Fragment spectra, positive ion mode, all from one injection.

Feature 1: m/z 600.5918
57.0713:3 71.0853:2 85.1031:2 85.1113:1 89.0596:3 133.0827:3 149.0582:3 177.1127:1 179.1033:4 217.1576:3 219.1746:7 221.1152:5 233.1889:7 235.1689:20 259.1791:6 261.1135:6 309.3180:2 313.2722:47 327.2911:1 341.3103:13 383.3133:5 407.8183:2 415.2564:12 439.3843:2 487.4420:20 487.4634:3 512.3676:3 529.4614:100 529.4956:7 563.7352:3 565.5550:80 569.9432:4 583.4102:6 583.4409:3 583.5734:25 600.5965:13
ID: Ion formula C37H78NO4+; adduct and structure open. Elutes at 539 s.

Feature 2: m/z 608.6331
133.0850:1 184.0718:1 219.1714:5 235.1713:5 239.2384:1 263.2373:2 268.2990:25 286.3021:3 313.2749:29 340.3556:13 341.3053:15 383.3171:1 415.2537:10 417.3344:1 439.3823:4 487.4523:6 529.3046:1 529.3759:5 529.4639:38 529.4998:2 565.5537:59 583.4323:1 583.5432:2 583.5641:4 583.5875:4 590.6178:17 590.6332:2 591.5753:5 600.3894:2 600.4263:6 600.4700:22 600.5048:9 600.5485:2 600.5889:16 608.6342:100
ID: Ion C40H82NO2+, likely [M+H]+ of C40H81NO2; structure open. Elutes at 540 s.

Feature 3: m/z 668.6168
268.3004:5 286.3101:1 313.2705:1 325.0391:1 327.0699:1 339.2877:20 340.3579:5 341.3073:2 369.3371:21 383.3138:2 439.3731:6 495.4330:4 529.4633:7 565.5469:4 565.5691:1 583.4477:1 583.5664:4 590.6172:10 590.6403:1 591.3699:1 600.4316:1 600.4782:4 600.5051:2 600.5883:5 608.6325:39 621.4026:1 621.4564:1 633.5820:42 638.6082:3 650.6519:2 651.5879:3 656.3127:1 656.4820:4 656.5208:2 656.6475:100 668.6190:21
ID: Ion formula C41H82NO5+; adduct and structure open. Class: Glycerolipids. Elutes at 540 s.
Peaks: 268.3004 C18H38N+ | 339.2877 C21H39O3+ | 340.3579 C22H46NO+ | 369.3371 C23H45O3+ | 633.5820 C41H77O4+ loss of H2O + NH3 | 668.6190 C41H82NO5+ (precursor)

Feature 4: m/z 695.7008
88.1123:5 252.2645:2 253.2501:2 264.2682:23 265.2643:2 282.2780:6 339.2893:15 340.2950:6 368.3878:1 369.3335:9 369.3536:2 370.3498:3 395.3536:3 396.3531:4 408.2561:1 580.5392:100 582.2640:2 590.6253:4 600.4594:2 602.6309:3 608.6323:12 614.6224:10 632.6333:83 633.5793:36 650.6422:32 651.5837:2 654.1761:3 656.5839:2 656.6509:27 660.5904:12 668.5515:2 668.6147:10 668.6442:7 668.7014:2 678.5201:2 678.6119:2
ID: Tentative composition C44H91N2O3+. Elutes at 540 s.

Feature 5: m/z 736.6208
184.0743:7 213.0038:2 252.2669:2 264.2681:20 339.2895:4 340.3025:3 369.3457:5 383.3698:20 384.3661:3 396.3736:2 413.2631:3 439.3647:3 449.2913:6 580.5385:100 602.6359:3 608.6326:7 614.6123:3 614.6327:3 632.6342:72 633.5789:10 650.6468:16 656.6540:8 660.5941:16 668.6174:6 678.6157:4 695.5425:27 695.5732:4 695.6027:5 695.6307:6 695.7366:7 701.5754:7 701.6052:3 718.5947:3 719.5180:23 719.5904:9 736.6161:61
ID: Ranked ion formulas (unconfirmed): C43H82N3O6+, score 0.15. Elutes at 541 s.

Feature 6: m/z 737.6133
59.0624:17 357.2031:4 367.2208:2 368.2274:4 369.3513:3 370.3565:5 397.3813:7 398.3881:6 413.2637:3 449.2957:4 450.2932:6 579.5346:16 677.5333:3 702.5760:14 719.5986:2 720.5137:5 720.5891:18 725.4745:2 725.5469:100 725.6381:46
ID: Precursor loses NH3 to 720.5891, H2O + NH3 to 702.5760. Elutes at 549 s.

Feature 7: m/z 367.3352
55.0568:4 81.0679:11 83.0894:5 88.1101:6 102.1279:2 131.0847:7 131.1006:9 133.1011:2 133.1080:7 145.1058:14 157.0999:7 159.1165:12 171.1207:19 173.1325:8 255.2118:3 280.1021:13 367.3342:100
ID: Ion formula C27H43+; adduct and structure open. A better scan would help confirm this. Elutes at 550 s.

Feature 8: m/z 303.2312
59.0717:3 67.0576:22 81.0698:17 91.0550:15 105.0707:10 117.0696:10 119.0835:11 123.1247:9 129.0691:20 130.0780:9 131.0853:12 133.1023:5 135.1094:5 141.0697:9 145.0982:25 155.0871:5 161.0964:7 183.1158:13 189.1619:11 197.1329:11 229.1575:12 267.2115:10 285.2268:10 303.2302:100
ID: Ion formula C20H31O2+; adduct and structure open. Elutes at 555 s.
Peaks: 81.0698 C6H9+ | 91.0550 C7H7+ | 105.0707 C8H9+ loss of C12H22O2 | 117.0696 C9H9+ loss of C11H22O2 | 129.0691 C10H9+ loss of C10H22O2 | 130.0780 C10H10+• | 131.0853 C10H11+ loss of C10H20O2 | 133.1023 C10H13+ loss of C10H18O2 | 141.0697 C11H9+ loss of C9H22O2 | 161.0964 C11H13O+ loss of C9H18O | 229.1575 C16H21O+ loss of C4H10O | 267.2115 C20H27+ loss of 2 H2O | 303.2302 C20H31O2+ (precursor)

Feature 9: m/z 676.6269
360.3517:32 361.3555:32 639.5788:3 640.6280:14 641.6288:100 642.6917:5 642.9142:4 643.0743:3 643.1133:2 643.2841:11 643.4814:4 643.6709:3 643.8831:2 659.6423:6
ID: Likely inorganic or metal-containing ion. Elutes at 556 s.

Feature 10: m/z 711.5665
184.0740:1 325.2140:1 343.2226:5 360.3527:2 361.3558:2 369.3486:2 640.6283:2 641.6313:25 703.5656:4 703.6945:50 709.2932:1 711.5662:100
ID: Tentative composition C47H76NaO3+. A better scan would help confirm this. Elutes at 556 s.

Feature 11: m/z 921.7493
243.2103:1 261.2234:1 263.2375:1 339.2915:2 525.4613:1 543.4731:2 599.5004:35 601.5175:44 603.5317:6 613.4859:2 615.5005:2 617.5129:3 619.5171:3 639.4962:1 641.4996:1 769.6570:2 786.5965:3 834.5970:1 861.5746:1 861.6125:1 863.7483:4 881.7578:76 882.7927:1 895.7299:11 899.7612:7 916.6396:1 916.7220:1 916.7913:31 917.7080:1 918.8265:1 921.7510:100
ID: Tentative composition C57H102NaO7+. Elutes at 557 s.

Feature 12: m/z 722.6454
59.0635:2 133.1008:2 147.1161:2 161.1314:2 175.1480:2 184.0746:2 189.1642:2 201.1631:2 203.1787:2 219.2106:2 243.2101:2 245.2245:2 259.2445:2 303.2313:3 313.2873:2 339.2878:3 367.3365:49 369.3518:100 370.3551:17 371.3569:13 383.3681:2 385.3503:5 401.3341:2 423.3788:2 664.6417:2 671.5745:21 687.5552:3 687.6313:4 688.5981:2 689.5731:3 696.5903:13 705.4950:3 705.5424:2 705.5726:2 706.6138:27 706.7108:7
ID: Tentative composition C48H84NO3+. Class: Steroids and steroid derivatives. Elutes at 559 s.
Peaks: 367.3365 C27H43+ | 369.3518 C27H45+ | 706.6138 C47H80NO3+ loss of CH4

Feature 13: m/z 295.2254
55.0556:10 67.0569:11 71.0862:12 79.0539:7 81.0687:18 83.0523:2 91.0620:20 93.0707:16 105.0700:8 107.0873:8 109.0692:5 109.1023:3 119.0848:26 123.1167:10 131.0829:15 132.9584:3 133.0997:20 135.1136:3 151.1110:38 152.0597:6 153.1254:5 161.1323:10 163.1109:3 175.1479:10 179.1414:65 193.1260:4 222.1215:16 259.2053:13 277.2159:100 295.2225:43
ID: Ion C18H31O3+, likely [M+H]+ of C18H30O3; structure open. Elutes at 571 s.
Peaks: 71.0862 C5H11+ | 79.0539 C6H7+ | 93.0707 C7H9+ | 105.0700 C8H9+ loss of C10H22O3 | 119.0848 C9H11+ loss of C9H20O3 | 123.1167 C9H15+ loss of C9H16O3 | 151.1110 C10H15O+ loss of C8H16O2 | 161.1323 C12H17+ loss of C6H14O3 | 175.1479 C13H19+ loss of C5H12O3 | 259.2053 C18H27O+ loss of 2 H2O | 277.2159 C18H29O2+ loss of H2O

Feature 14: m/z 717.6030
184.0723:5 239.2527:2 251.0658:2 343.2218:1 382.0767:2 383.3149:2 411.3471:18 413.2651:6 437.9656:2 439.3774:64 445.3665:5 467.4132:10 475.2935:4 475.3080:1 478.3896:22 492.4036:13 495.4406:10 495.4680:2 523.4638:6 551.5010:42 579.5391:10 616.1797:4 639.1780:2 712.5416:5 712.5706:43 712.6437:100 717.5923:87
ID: Tentative composition C43H82NaO6+. Another ion of the same compound would help confirm this. Elutes at 575 s.

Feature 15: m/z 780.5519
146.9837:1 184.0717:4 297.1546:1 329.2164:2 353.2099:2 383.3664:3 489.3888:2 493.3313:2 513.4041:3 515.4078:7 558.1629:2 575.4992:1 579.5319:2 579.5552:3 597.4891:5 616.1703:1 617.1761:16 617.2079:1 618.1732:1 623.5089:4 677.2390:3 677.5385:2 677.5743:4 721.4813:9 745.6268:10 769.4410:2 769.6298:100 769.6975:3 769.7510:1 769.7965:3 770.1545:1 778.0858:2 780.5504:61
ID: Tentative composition C42H80NNaO8P+. Some main peaks are unassigned, so the spectrum may be mixed. Elutes at 579 s.

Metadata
Organism: Mus musculus
Sample metadata: material: plasma; time: 10 months; treatment: maternal Mediterranean diet plus BPA
Dataset: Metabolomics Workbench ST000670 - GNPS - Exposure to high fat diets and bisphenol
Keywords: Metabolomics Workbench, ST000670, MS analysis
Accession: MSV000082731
